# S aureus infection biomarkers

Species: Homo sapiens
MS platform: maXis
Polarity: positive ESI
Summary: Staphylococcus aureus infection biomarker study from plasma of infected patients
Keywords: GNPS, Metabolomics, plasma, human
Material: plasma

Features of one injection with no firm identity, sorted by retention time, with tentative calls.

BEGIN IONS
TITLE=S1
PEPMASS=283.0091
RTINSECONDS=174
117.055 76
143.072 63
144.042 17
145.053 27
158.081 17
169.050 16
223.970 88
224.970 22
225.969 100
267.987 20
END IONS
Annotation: Ion C11H12BrN2O2+, likely [M+H]+ of C11H11BrN2O2; structure open. This scan alone may not settle the call. Estimated probability 0.91.
Candidates for C11H11BrN2O2 [M+H]+, with the chance of each: 5-Bromo-tryptophan, NC(Cc1c[nH]c2ccc(Br)cc12)C(=O)O (0.41); 2-amino-3-(6-bromo-1H-indol-3-yl)propanoic acid, NC(Cc1c[nH]c2cc(Br)ccc12)C(=O)O (0.14); none of these (0.45)
Peak assignments: 144.042 C9H6NO+; 223.970 C9H7BrNO+

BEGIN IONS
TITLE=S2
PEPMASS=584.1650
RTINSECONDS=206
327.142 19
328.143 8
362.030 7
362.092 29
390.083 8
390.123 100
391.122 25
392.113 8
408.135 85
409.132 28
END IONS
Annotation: Mass differences fit C6H8O6 to 408.135. Ranked ion formulas (unconfirmed): C25H30NO15+ 0.10.

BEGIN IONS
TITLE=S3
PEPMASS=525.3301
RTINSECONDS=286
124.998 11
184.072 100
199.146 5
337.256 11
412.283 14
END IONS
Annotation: Ion formula probably C24H50N2O8P+. Likely class: Glycerophospholipids. Estimated probability 0.64.
Peak assignments: 184.072 C5H15NO4P+; 199.146 C15H19+; 412.283 C19H43NO6P+

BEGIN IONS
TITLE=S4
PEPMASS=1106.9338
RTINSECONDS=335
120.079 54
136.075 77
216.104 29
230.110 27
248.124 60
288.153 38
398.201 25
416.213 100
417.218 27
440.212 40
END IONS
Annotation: No annotation.

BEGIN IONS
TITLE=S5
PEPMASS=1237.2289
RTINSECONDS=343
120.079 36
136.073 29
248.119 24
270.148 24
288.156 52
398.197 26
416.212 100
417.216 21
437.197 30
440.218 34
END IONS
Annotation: Unknown.

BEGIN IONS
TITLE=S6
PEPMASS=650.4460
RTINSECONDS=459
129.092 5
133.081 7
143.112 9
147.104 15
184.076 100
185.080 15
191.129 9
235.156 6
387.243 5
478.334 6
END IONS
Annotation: Likely the lipid PC 25:1;O (C33H64NO9P, [M+H]+). Another ion of the same compound would help confirm this. Estimated probability 0.71.
Peak assignments: 129.092 C7H13O2+; 184.076 C12H10NO+; 191.129 C9H19O4+

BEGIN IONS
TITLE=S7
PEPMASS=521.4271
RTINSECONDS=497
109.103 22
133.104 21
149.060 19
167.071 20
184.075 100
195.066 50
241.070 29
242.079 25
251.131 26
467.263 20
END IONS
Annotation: Not annotated.

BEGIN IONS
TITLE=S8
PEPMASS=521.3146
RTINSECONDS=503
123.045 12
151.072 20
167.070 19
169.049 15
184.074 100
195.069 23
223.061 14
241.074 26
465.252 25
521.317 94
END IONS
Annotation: Mass differences fit C4H8 to 465.252.

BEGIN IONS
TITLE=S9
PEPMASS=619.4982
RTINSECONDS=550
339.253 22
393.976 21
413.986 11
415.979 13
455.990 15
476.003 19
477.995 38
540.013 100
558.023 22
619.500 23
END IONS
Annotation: Ion formula probably C36H68NaO6+. Another ion of the same compound would help confirm this. Some main peaks are unassigned, so the spectrum may be mixed.

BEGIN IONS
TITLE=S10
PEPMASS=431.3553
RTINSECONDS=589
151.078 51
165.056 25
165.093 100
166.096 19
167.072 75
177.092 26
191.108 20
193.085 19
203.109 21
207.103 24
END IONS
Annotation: Ion formula probably C28H47O3+. This scan alone may not settle the call. Some main peaks are unassigned, so the spectrum may be mixed.
